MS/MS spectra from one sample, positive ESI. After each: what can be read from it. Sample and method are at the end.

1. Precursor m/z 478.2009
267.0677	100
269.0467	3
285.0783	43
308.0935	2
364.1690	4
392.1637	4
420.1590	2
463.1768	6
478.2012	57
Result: Formula candidates: C23H32N3O6S+ 0.30. tR 4.7 min.

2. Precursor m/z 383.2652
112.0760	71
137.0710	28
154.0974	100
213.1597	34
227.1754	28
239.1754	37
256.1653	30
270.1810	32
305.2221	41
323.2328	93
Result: C19H35N4O4+; most likely C19H34N4O4 as [M+H]+. No structure assigned. Confidence 0.83. tR 4.7 min.
Peak assignments: m/z 112.0760 C6H10NO+ | m/z 137.0710 C7H9N2O+ | m/z 154.0974 C7H12N3O+ | m/z 213.1597 C11H21N2O2+ (loss of C8H14N2O2) | m/z 227.1754 C12H23N2O2+ (loss of C7H12N2O2) | m/z 239.1754 C13H23N2O2+ (loss of C6H12N2O2) | m/z 256.1653 C12H22N3O3+ (loss of C7H13NO) | m/z 270.1810 C13H24N3O3+ (loss of C6H11NO) | m/z 305.2221 C18H29N2O2+ (loss of CH6N2O2) | m/z 323.2328 C18H31N2O3+ (loss of CH4N2O)

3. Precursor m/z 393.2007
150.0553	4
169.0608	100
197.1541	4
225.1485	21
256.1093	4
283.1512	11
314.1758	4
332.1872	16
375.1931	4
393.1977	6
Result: Fragments with one fitting formula: 169.0608 C7H9N2O3+. Formula candidates: C20H29N2O6+ 0.32. tR 4.7 min.

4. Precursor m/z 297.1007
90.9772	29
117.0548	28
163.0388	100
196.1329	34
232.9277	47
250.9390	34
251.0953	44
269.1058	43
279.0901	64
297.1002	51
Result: Mass differences fit H2O to 279.0901, CO to 269.1058, CH2O2 to 251.0953. Fragments with one fitting formula: 117.0548 C5H9O3+. tR 4.7 min.

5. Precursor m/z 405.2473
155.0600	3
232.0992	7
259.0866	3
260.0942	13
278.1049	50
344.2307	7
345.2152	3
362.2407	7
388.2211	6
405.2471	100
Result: Best ion formula, uncertain: C19H34N4NaO4+. This ion alone may not settle the call. tR 4.7 min.

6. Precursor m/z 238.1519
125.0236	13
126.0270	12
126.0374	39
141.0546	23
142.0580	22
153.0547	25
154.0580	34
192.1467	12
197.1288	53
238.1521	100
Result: Mass differences fit CH2O2 to 192.1467. tR 4.8 min.

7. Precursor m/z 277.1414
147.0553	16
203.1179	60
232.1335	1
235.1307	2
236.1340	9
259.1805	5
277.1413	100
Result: Best ion formula, uncertain: C14H22NaO4+. This ion alone may not settle the call. tR 4.8 min.

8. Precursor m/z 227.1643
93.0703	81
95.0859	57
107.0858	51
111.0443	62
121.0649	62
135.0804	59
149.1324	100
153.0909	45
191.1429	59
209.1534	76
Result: Mass differences fit H2O to 209.1534, 2 H2O to 191.1429. Fragments with one fitting formula: 149.1324 C11H17+, 111.0443 C6H7O2+, 107.0858 C8H11+, 95.0859 C7H11+, 93.0703 C7H9+. tR 4.8 min.

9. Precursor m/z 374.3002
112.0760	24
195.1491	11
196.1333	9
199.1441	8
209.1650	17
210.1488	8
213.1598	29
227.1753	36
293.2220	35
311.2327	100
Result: Fragments with one fitting formula: 112.0760 C6H10NO+. tR 4.8 min.

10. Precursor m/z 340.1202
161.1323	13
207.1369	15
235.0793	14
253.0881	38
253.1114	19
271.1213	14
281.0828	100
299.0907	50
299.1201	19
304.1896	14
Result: Best ion formula, uncertain: C17H15FN5O2+. Confidence 0.57. tR 4.8 min.
Peak assignments: m/z 253.0881 C14H10FN4+ (loss of C3H5NO2) | m/z 281.0828 C15H10FN4O+ (loss of C2H5NO)

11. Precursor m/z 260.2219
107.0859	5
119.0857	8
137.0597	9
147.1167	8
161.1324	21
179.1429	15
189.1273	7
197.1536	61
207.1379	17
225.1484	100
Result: Unassigned. tR 4.9 min.

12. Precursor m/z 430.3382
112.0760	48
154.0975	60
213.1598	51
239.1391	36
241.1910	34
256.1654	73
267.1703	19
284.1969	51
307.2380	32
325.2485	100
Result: Fragments with one fitting formula: 154.0975 C7H12N3O+, 112.0760 C6H10NO+. tR 4.9 min.

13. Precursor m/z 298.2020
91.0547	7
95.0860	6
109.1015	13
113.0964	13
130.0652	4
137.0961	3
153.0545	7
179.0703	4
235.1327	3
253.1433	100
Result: Mass differences fit C2H7N to 253.1433. Formula candidates: C16H28NO4+ 0.51. If C16H28NO4+: main product ions: 253.1433 C14H21O4+, 153.0545 C8H9O3+, 113.0964 C7H13O+, 109.1015 C8H13+, 95.0860 C7H11+, 91.0547 C7H7+. tR 4.9 min.

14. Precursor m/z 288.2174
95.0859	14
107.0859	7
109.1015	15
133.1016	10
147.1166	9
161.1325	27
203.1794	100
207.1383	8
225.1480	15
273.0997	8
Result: Best ion formula, uncertain: C15H30NO4+. This scan alone may not settle the call. tR 4.9 min.

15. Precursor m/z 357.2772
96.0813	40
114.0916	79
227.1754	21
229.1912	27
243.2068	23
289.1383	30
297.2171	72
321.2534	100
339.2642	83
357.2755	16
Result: Fragments with one fitting formula: 114.0916 C6H12NO+, 96.0813 C6H10N+. tR 4.9 min.

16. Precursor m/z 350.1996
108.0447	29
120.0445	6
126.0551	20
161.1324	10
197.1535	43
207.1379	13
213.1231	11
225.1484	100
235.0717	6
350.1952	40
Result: Formula candidates: C16H32NO5S+ 0.56. Top candidate: [M+H]+ of C16H31NO5S. If C16H32NO5S+: fragments: 225.1484 C13H21O3+, 207.1379 C13H19O2+, 197.1535 C12H21O2+, 161.1324 C12H17+, 126.0551 C6H8NO2+, 120.0445 C7H6NO+, 108.0447 C6H6NO+. tR 4.9 min.

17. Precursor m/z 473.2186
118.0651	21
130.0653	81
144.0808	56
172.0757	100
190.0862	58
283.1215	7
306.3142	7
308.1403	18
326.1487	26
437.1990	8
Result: Best ion formula, uncertain: C27H29N4O4+. Confidence 0.57. tR 4.9 min.
Peak assignments: m/z 118.0651 C8H8N+ | m/z 130.0653 C9H8N+ | m/z 144.0808 C10H10N+ | m/z 172.0757 C11H10NO+ | m/z 190.0862 C11H12NO2+ | m/z 308.1403 C18H18N3O2+ (loss of C9H11NO2) | m/z 437.1990 C27H25N4O2+ (loss of 2 H2O)

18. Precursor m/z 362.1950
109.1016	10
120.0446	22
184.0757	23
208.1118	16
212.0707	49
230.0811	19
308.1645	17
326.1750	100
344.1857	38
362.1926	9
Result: Mass differences fit H2O to 344.1857, 2 H2O to 326.1750, 3 H2O to 308.1645. Formula candidates: C20H28NO5+ 0.71. Top candidate: [M+H]+ of C20H27NO5. If C20H28NO5+: fragments: 344.1857 C20H26NO4+, 326.1750 C20H24NO3+, 308.1645 C20H22NO2+, 230.0811 C13H12NO3+, 184.0757 C12H10NO+, 120.0446 C7H6NO+, 109.1016 C8H13+. tR 4.9 min.

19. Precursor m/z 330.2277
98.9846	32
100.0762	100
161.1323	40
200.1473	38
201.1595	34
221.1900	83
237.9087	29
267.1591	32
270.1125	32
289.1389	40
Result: Best ion formula, uncertain: C17H32NO5+. Confidence 0.83. tR 5.0 min.
Peak assignments: m/z 100.0762 C5H10NO+ | m/z 161.1323 C12H17+ (loss of C5H15NO5) | m/z 221.1900 C15H25O+ (loss of C2H7NO4) | m/z 267.1591 C15H23O4+ (loss of C2H9NO)

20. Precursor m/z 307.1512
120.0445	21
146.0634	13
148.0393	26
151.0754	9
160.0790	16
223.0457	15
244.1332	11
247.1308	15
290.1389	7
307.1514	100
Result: C13H27N2O2S2+; most likely C13H26N2O2S2 as [M+H]+. No structure assigned. This scan alone may not settle the call. Confidence 0.73. tR 5.0 min.
Peak assignments: m/z 120.0445 C7H6NO+ (loss of C6H21NOS2) | m/z 146.0634 C6H12NOS+ (loss of C7H15NOS) | m/z 151.0754 C9H11O2+ (loss of C4H16N2S2) | m/z 160.0790 C7H14NOS+ (loss of C6H13NOS) | m/z 247.1308 C11H23N2S2+ (loss of C2H4O2) | m/z 307.1514 C13H27N2O2S2+ precursor

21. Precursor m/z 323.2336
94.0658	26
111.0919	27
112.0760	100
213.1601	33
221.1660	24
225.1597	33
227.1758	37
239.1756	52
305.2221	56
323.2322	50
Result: Best ion formula, uncertain: C18H31N2O3+. This ion alone may not settle the call. Confidence 0.67. tR 5.0 min.
Peak assignments: m/z 94.0658 C6H8N+ | m/z 111.0919 C6H11N2+ | m/z 112.0760 C6H10NO+ | m/z 213.1601 C11H21N2O2+ (loss of C7H10O) | m/z 221.1660 C13H21N2O+ (loss of C5H10O2) | m/z 225.1597 C12H21N2O2+ (loss of C6H10O) | m/z 227.1758 C12H23N2O2+ (loss of C6H8O) | m/z 239.1756 C13H23N2O2+ (loss of C5H8O) | m/z 305.2221 C18H29N2O2+ (loss of H2O) | m/z 323.2322 C18H31N2O3+ precursor

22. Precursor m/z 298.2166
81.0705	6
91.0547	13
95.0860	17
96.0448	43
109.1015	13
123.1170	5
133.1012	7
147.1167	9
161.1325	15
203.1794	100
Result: Best ion formula, uncertain: C20H28NO+. This ion alone may not settle the call. Confidence 0.58. tR 5.0 min.
Peak assignments: m/z 81.0705 C6H9+ | m/z 91.0547 C7H7+ | m/z 95.0860 C7H11+ | m/z 96.0448 C5H6NO+ | m/z 109.1015 C8H13+ (loss of C12H15NO) | m/z 123.1170 C9H15+ (loss of C11H13NO) | m/z 133.1012 C10H13+ (loss of C10H15NO) | m/z 147.1167 C11H15+ (loss of C9H13NO) | m/z 161.1325 C12H17+ (loss of C8H11NO) | m/z 203.1794 C15H23+ (loss of C5H5NO)

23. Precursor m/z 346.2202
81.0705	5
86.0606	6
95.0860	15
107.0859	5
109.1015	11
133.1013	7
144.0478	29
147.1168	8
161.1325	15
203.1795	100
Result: Formula candidates: C21H32NOS+ 0.85. Top candidate: [M+H]+ of C21H31NOS. If C21H32NOS+: fragment formulas: 203.1795 C15H23+, 161.1325 C12H17+, 147.1168 C11H15+, 144.0478 C6H10NOS+, 133.1013 C10H13+, 109.1015 C8H13+, 107.0859 C8H11+, 95.0860 C7H11+, 86.0606 C4H8NO+, 81.0705 C6H9+. tR 5.0 min.

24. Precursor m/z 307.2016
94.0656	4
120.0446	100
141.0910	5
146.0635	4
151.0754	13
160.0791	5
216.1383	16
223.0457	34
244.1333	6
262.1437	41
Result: Mass differences fit C2H7N to 262.1437, C3H9NO2 to 216.1383. Fragments with one fitting formula: 141.0910 C8H13O2+. tR 5.0 min.

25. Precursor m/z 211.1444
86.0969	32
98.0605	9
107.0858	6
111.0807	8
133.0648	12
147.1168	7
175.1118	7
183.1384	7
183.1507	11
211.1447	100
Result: C11H19N2O2+; most likely C11H18N2O2 as [M+H]+. No structure assigned. This scan alone may not settle the call. Confidence 0.76. tR 5.1 min.
Peak assignments: m/z 86.0969 C5H12N+ (loss of C6H7NO2) | m/z 98.0605 C5H8NO+ (loss of C6H11NO) | m/z 107.0858 C8H11+ (loss of C3H8N2O2) | m/z 111.0807 C7H11O+ (loss of C4H8N2O) | m/z 133.0648 C9H9O+ (loss of C2H10N2O) | m/z 211.1447 C11H19N2O2+ precursor

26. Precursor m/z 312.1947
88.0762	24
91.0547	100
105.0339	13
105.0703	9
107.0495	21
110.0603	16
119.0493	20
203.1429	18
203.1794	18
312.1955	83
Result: Best ion formula, uncertain: C20H26NO2+. Confidence 0.50. tR 5.1 min.
Chance of each structure for C20H25NO2 [M+H]+: 4-heptyl-N-(2-hydroxyphenyl)benzamide, CCCCCCCc1ccc(C(=O)Nc2ccccc2O)cc1 (0.06) | CCCCCCCc1ccc(C(=O)Nc2ccc(O)cc2)cc1 (in silico) (0.05) | other (0.89)
Peak assignments: m/z 88.0762 C4H10NO+ | m/z 91.0547 C7H7+ | m/z 105.0339 C7H5O+ | m/z 105.0703 C8H9+ | m/z 107.0495 C7H7O+ | m/z 110.0603 C6H8NO+ | m/z 119.0493 C8H7O+ (loss of C12H19NO) | m/z 203.1429 C14H19O+ (loss of C6H7NO) | m/z 203.1794 C15H23+ (loss of C5H3NO2) | m/z 312.1955 C20H26NO2+ precursor

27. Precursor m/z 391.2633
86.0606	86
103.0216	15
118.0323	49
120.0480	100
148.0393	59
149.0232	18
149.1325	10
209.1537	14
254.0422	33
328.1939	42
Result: Fragments with one fitting formula: 149.1325 C11H17+, 86.0606 C4H8NO+. Formula candidates: C19H39N2O4S+ 0.12. tR 5.1 min.

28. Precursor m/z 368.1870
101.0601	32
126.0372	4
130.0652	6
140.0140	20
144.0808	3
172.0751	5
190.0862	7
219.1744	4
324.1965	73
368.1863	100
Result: Best ion formula, uncertain: C22H26NO4+. Confidence 0.62. tR 5.1 min.
Peak assignments: m/z 101.0601 C5H9O2+ | m/z 130.0652 C9H8N+ | m/z 172.0751 C11H10NO+ (loss of C11H16O3) | m/z 190.0862 C11H12NO2+ (loss of C11H14O2) | m/z 324.1965 C21H26NO2+ (loss of CO2) | m/z 368.1863 C22H26NO4+ precursor

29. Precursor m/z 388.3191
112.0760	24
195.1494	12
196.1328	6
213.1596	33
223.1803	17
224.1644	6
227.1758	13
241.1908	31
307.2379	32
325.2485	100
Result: Fragments with one fitting formula: 112.0760 C6H10NO+. tR 5.1 min.

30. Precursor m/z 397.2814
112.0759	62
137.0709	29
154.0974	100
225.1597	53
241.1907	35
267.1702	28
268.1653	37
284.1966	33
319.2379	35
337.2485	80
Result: Fragments with one fitting formula: 154.0974 C7H12N3O+, 137.0709 C7H9N2O+, 112.0759 C6H10NO+. Formula candidates: C20H37N4O4+ 0.33. tR 5.1 min.

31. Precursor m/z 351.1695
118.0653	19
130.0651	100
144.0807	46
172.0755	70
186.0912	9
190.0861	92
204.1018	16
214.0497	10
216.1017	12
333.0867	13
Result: Tentatively OCCc1c(C(c2c[nH]c3ccccc23)C(O)CO)[nH]c2ccccc12 or a related isomer (C21H22N2O3, [M+H]+). Confidence 0.50. tR 5.2 min.
Chance of each structure for C21H22N2O3 [M+H]+: OCCc1c(C(c2c[nH]c3ccccc23)C(O)CO)[nH]c2ccccc12 (0.39) | 5,5-bis(1H-indol-3-yl)pentane-1,2,3-triol, OCC(O)C(O)CC(c1c[nH]c2ccccc12)c1c[nH]c2ccccc12 (0.14) | other (0.47)
Peak assignments: m/z 118.0653 C8H8N+ | m/z 130.0651 C9H8N+ | m/z 144.0807 C10H10N+ | m/z 172.0755 C11H10NO+ (loss of C10H13NO2) | m/z 186.0912 C12H12NO+ (loss of C9H11NO2) | m/z 190.0861 C11H12NO2+ (loss of C10H11NO) | m/z 204.1018 C12H14NO2+ (loss of C9H9NO) | m/z 214.0497 C12H8NO3+ (loss of C9H15N) | m/z 216.1017 C13H14NO2+ (loss of C8H9NO)

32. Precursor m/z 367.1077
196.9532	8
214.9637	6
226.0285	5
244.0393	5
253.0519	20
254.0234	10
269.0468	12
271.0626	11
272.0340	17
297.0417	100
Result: Reads as iron adduct ion (FeC16H25NO5+). Confidence 0.85. tR 5.2 min.

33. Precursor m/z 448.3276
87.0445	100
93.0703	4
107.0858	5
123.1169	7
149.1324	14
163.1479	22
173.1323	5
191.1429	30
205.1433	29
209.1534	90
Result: Best ion formula, uncertain: C23H46NO7+. Confidence 0.58. tR 5.2 min.
Peak assignments: m/z 87.0445 C4H7O2+ | m/z 107.0858 C8H11+ | m/z 123.1169 C9H15+ | m/z 149.1324 C11H17+ | m/z 163.1479 C12H19+ | m/z 173.1323 C13H17+ | m/z 191.1429 C13H19O+ | m/z 205.1433 C10H21O4+ | m/z 209.1534 C13H21O2+

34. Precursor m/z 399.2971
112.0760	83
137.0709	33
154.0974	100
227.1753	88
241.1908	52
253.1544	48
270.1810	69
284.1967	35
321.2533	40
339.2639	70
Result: Fragments with one fitting formula: 154.0974 C7H12N3O+, 137.0709 C7H9N2O+, 112.0760 C6H10NO+. Formula candidates: C20H39N4O4+ 0.33. tR 5.2 min.

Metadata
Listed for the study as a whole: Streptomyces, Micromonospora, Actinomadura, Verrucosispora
Instrument: Q Exactive
Extract: ethyl acetate
Strain: PTE-036
Time: 7 days
Material: bacterial culture crude extract
Medium: medium A1
Method: Q Exactive, C18, positive mode
Data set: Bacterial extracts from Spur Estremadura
